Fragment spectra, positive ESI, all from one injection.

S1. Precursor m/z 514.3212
strong (>30%): 100.113 [C6H14N+]
medium (5-30%): 119.087 [C9H11+] 83.086 [C6H11+] 55.055 [C4H7+]
weak (<5%): 415.215 [C24H31O6+ (loss of C6H13N)] 135.082 107.086 514.323 [C30H44NO6+ (precursor)] 397.023 503.662 316.241
Ion formula probably C30H44NO6+. (p = 0.81). Elutes at 408 s.

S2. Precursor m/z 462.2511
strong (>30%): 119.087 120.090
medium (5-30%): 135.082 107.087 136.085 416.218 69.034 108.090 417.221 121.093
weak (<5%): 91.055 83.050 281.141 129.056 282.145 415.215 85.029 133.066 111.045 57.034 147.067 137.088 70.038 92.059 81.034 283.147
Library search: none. Formula: undetermined. Fragments with one fitting formula: 107.087 C8H11+. Elutes at 408 s.

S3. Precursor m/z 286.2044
strong (>30%): 269.177 [C15H25O4+ (loss of NH3)] 195.140 [C12H19O2+ (loss of C3H9NO2)]
medium (5-30%): 109.102 [C8H13+] 149.134 [C11H17+] 139.077 [C8H11O2+] 57.071 [C4H9+] 167.144 [C11H19O+] 137.097 [C9H13O+] 151.150 [C11H19+] 135.082 [C9H11O+] 73.066 [C4H9O+] 107.087 [C8H11+] 95.086 [C7H11+] 193.160 [C13H21O+ (loss of C2H7NO3)] 263.895
weak (<5%): 235.896 93.071 [C7H9+] 167.109 55.055 [C4H7+] 53.945 50.017
Likely formula C15H24O4 ([M+NH4]+, ion C15H28NO4+). This scan alone may not settle the call. (p = 0.77). Elutes at 416 s.

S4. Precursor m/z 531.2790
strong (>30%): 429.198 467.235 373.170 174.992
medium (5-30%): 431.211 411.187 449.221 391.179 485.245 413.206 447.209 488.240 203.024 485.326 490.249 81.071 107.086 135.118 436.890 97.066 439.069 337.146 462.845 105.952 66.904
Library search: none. Formula: undetermined. Fragments with one fitting formula: 135.118 C10H15+, 107.086 C8H11+, 81.071 C6H9+. Elutes at 423 s.

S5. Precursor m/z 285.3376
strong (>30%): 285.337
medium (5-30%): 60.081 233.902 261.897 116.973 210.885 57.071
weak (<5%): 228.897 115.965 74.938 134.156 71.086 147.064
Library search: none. Formula: undetermined. Fragments with one fitting formula: 71.086 C5H11+, 60.081 C3H10N+, 57.071 C4H9+. Elutes at 432 s.

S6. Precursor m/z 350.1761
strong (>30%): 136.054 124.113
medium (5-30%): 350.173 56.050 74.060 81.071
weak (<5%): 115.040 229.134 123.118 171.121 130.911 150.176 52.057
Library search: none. Formula candidates: C22H24NO3+ 0.83. Under C22H24NO3+: assigned ions: 124.113 C8H14N+, 123.118 C9H15+, 115.040 C5H7O3+, 81.071 C6H9+, 74.060 C3H8NO+, 56.050 C3H6N+. Elutes at 452 s.

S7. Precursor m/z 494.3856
strong (>30%): 153.055 [C8H9O3+] 431.317 [C27H43O4+ (loss of C2H9NO)]
medium (5-30%): 413.305 [C27H41O3+ (loss of C2H11NO2)] 81.070 [C6H9+] 95.086 [C7H11+] 137.060 [C8H9O2+] 109.101 [C8H13+] 69.070 [C5H9+] 193.086 [C11H13O3+] 123.117 [C9H15+] 189.092 [C12H13O2+] 175.076 [C11H11O2+] 83.086 [C6H11+] 55.055 [C4H7+] 135.118 [C10H15+] 151.040 [C8H7O3+] 57.070 [C4H9+] 291.272 [C20H35O+] 71.049 [C4H7O+] 107.086 [C8H11+] 67.054 [C5H7+] 141.914
weak (<5%): 297.076 84.877 407.422
Ion formula probably C29H52NO5+. (p = 0.54). Elutes at 495 s.

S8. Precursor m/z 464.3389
strong (>30%): 401.269 [C25H37O4+ (loss of C2H9NO)] 167.071 [C9H11O3+] 419.281 [C25H39O5+ (loss of C2H7N)]
medium (5-30%): 81.070 [C6H9+] 151.076 [C9H11O2+] 69.070 [C5H9+] 95.086 [C7H11+] 189.091 [C12H13O2+] 165.092 [C10H13O2+] 107.086 [C8H11+] 383.258 [C25H35O3+ (loss of C2H11NO2)] 93.070 [C7H9+] 137.060 [C8H9O2+] 205.087 [C12H13O3+] 191.107 [C12H15O2+] 67.054 [C5H7+] 83.086 [C6H11+] 203.108 [C13H15O2+] 207.102 [C12H15O3+] 165.055 [C9H9O3+] 368.301 191.071 [C11H11O3+] 57.070 [C4H9+] 55.055 [C4H7+] 156.045 [C10H6NO+] 270.843 97.065 [C6H9O+] 113.004
Ion formula probably C27H46NO5+. (p = 0.54). Elutes at 498 s.

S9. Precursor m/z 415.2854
strong (>30%): 165.091 [C10H13O2+]
medium (5-30%): 81.070 [C6H9+] 119.086 [C9H11+] 203.107 [C13H15O2+] 95.086 [C7H11+] 109.102 [C8H13+] 121.101 [C9H13+] 107.086 [C8H11+] 205.124 [C13H17O2+] 55.055 [C4H7+] 397.274 [C26H37O3+ (loss of H2O)] 137.096 [C9H13O+] 69.070 [C5H9+] 163.112 [C11H15O+] 67.055 [C5H7+] 395.113 88.957 140.056 56.927
[M+H]+ of C26H38O4; a weak lead is 11'-Carboxy-alpha-tocotrienol, CC(=CCCC1(C)CCc2c(C)c(O)c(C)c(C)c2O1)CCC=C(C)CCC(=O)O or something close to it. (p = 0.50). Elutes at 501 s.
Candidates for C26H38O4 [M+H]+, with the chance of each: 11'-Carboxy-alpha-tocotrienol, CC(=CCCC1(C)CCc2c(C)c(O)c(C)c(C)c2O1)CCC=C(C)CCC(=O)O 41%; not listed 59%

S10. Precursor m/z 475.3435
strong (>30%): 165.091 [C10H13O2+]
medium (5-30%): 475.343 [C29H47O5+ (precursor)] 95.086 [C7H11+] 109.101 [C8H13+] 81.070 [C6H9+] 429.337 [C28H45O3+ (loss of CH2O2)] 149.096 [C10H13O+] 205.122 [C13H17O2+] 137.096 [C9H13O+] 191.107 [C12H15O2+] 121.101 [C9H13+] 55.055 [C4H7+] 107.086 [C8H11+] 177.091 [C11H13O2+] 203.107 [C13H15O2+] 163.112 [C11H15O+] 411.327 [C28H43O2+ (loss of CH2O2 + H2O)]
weak (<5%): 149.132 123.081 119.086 93.070 69.070 67.054 105.070 83.085 430.002 269.789 322.868
Ion formula probably C29H47O5+. Another ion of the same compound would help confirm this. (p = 0.81). Elutes at 520 s.

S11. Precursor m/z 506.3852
strong (>30%): 443.316 [C28H43O4+ (loss of C2H9NO)] 167.071 [C9H11O3+] 69.070 [C5H9+]
medium (5-30%): 415.320 [C27H43O3+ (loss of C3H9NO2)] 151.076 [C9H11O2+] 461.326 [C28H45O5+ (loss of C2H7N)] 81.070 [C6H9+] 95.086 [C7H11+] 109.101 [C8H13+] 83.086 [C6H11+] 189.091 [C12H13O2+] 425.304 [C28H41O3+ (loss of C2H11NO2)] 97.101 [C7H13+] 57.070 [C4H9+] 55.055 [C4H7+] 205.087 [C12H13O3+] 165.092 [C10H13O2+] 177.091 [C11H13O2+] 107.086 [C8H11+] 165.055 [C9H9O3+] 161.060 [C10H9O2+] 207.101 [C12H15O3+] 193.087 [C11H13O3+] 79.054 [C6H7+] 123.117 [C9H15+] 67.054 [C5H7+] 217.121 [C14H17O2+] 135.117 [C10H15+]
Ion formula probably C30H52NO5+. (p = 0.78). Elutes at 537 s.

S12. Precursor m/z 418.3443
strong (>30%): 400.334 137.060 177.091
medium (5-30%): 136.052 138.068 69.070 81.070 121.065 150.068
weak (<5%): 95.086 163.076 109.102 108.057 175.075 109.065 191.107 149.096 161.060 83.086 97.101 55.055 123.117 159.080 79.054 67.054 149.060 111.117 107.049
Ion formula probably C27H45O3+. The selected precursor is its M+1 isotope peak. (p = 0.51). Elutes at 540 s.

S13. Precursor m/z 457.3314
strong (>30%): 165.091 [C10H13O2+] 439.320 [C29H43O3+ (loss of H2O)]
medium (5-30%): 81.070 [C6H9+] 95.085 [C7H11+] 203.106 [C13H15O2+] 205.122 [C13H17O2+] 109.101 [C8H13+] 69.070 [C5H9+] 107.085 [C8H11+] 55.054 [C4H7+] 123.116 [C9H15+] 149.095 [C10H13O+] 97.123 181.836 284.904 121.101 [C9H13+] 191.105 [C12H15O2+] 83.085 [C6H11+] 138.125 89.966
Likely formula C29H44O4 ([M+H]+, ion C29H45O4+). Class: Prenol lipids. (p = 0.75). Elutes at 548 s.
Candidates for C29H44O4 [M+H]+, with the chance of each: CC(=CCCC(C)=CCCC1(C)CCc2c(C)c(O)c(C)c(C)c2O1)CCC=C(CO)CO 15%; CC(=CCCC1(C)CCc2c(C)c(O)c(C)c(C)c2O1)CCC=C(C)CCCC(C)C(=O)O (in silico) 5%; not listed 80%

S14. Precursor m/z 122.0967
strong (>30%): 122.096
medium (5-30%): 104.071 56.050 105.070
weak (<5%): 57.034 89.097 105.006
Ion formula C8H12N+; adduct and structure open. Elutes at 573 s.

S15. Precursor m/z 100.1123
strong (>30%): 83.086 [C6H11+ (loss of NH3)] 100.112 [C6H14N+ (precursor)] 55.055 [C4H7+ (loss of C2H7N)]
medium (5-30%): 58.065 [C3H8N+ (loss of C3H6)] 57.070 [C4H9+ (loss of C2H5N)] 58.029 72.081 [C4H10N+ (loss of C2H4)]
weak (<5%): 69.034 59.061 53.039 53.078
Likely formula C6H13N ([M+H]+, ion C6H14N+). Class: Organonitrogen compounds. (p = 0.86). Elutes at 595 s.
Candidates for C6H13N [M+H]+, with the chance of each: Cyclohexylamine, NC1CCCCC1 12%; 2,2,3,3-tetramethylaziridine, CC1(C)NC1(C)C 4%; not listed 84%

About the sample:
Organism: Mus musculus
Instrument: Q Exactive
Data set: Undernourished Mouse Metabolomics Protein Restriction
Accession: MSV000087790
